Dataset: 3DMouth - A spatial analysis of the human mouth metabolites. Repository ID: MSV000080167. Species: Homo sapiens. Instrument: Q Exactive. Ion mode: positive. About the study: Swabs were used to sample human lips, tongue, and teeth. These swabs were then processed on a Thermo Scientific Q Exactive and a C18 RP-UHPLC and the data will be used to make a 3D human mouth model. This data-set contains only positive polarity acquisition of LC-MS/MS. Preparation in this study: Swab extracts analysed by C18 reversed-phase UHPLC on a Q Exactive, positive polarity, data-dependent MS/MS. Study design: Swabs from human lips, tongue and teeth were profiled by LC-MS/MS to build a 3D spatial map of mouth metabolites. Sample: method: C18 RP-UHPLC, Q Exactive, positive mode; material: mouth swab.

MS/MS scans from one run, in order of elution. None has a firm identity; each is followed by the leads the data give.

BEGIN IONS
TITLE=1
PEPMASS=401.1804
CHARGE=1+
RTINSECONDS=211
83.0497 22 C5H7O+
89.0602 6 C4H9O2+
101.0601 18 C5H9O2+
103.0757 6 C5H11O2+
111.0443 96 C6H7O2+
112.0476 6
123.0806 9 C8H11O+
127.0755 4
129.0547 32 C6H9O3+
147.0651 6 C6H11O4+
155.0702 72
156.0737 8
173.0808 68
174.0842 7
185.0807 10
199.0965 5
217.1069 41
218.1104 6
229.1068 16
273.1329 3
291.1434 13
401.1798 100 C17H30NaO9+ (precursor)
END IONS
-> Likely formula C17H30O9 ([M+Na]+, ion C17H30NaO9+). This ion alone may not settle the call. Confidence 0.81.

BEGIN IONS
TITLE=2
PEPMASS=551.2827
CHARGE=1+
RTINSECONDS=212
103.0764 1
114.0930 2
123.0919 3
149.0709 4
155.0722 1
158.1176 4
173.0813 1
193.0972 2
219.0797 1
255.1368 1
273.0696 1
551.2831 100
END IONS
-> Ion formula C24H48KO11+; adduct and structure open. This ion alone may not settle the call.

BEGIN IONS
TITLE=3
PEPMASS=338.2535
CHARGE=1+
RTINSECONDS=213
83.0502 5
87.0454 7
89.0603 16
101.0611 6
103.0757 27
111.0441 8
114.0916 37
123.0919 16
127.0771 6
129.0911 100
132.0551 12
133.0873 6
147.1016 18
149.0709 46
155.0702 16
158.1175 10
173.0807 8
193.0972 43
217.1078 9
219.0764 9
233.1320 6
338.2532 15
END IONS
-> Small ions: 89.0603 C4H9O2+, 87.0454 C4H7O2+. Formula: undetermined. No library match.

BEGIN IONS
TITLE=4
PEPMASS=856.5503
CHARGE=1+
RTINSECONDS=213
87.0447 4 C4H7O2+
89.0602 14 C4H9O2+
103.0757 100 C5H11O2+
104.0791 4
113.0610 2
117.0914 8 C6H13O2+
133.0877 10 C6H13O3+
147.1016 33 C7H15O3+
148.1069 3
177.1143 3
191.1295 1
447.3503 1
856.5493 7 C38H82NO19+ (precursor)
END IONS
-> [M+NH4]+ of C38H78O19; best candidate, uncertain: COCCOCCOCCOCCOCCOCCOCCOCCOCCOCCOCCOCCOCCOCCOCCOCCOCCOCCOC. Likely class: Organooxygen compounds. Confidence 0.66.
Ranked candidates for C38H78O19 [M+NH4]+: COCCOCCOCCOCCOCCOCCOCCOCCOCCOCCOCCOCCOCCOCCOCCOCCOCCOCCOC (0.66); other (0.34)

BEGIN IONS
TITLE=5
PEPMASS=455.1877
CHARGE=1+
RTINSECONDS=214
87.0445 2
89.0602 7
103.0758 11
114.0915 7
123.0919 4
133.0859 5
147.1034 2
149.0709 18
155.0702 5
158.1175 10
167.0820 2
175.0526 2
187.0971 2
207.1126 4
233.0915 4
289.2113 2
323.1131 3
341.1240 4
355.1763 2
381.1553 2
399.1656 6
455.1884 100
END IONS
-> Tentative composition C20H32NaO10+. This ion alone may not settle the call.

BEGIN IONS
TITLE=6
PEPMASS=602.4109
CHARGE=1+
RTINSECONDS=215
85.0654 17 C5H9O+
86.0696 2
87.0446 35 C4H7O2+
89.0602 23 C4H9O2+
103.0758 71 C5H11O2+
104.0803 5
107.0715 1
117.0913 10 C6H13O2+
129.0911 26 C7H13O2+
130.0964 2
131.0709 2
133.0860 15 C6H13O3+
147.1015 29 C7H15O3+
148.1070 2
155.0723 3
161.1195 2
173.0835 3
173.1170 12 C9H17O3+
177.1122 5 C8H17O4+
217.1074 4 C10H17O5+
219.0801 2
602.4111 100 C28H60NO12+ (precursor)
END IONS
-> Tentative composition C28H60NO12+. Confidence 0.60.
Ranked candidates for C28H56O12 [M+NH4]+: C=CCOCCOCCOCCOCCOCCOCCOCCOCCOCCOCCOCCOC(C)C (0.11); other (0.89)

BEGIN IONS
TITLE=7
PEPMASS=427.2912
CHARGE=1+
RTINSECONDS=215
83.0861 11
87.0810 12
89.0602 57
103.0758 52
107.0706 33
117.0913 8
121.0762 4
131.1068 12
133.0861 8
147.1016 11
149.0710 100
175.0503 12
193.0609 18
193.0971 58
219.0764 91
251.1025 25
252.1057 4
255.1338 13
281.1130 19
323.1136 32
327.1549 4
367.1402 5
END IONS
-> Tentative composition C20H43O9+. Some main peaks are unassigned, so the spectrum may be mixed.

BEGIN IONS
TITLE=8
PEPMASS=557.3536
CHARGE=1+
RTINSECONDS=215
85.0654 24 C5H9O+
86.0688 2
87.0446 47 C4H7O2+
88.0477 2
89.0602 29 C4H9O2+
103.0758 100 C5H11O2+
104.0791 6
111.0442 2
117.0912 11 C6H13O2+
129.0911 25 C7H13O2+
130.0945 2
131.0704 2
133.0860 16 C6H13O3+
147.1015 26 C7H15O3+
148.1046 2
149.0714 2
155.0702 4
173.0825 2
173.1172 8 C9H17O3+
177.1118 3
217.1073 5 C10H17O5+
261.1324 1
END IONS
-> [M+H]+ of C26H52O12; best candidate, uncertain: C=CCOCCOCCOCCOCCOCCOCCOCCOCCOCCOCCOCCOC. Likely class: Organooxygen compounds. Confidence 0.61.
Ranked candidates for C26H52O12 [M+H]+: C=CCOCCOCCOCCOCCOCCOCCOCCOCCOCCOCCOCCOC (0.61); COCCOCCOCCOCCOCCOCCOCCOCCOCCOCCOC1CCCCO1 (0.06); C=COCCCOCCOCCOCCOCCOCCOCCOCCOCCOCCOCCOC (0.03); other (0.30)
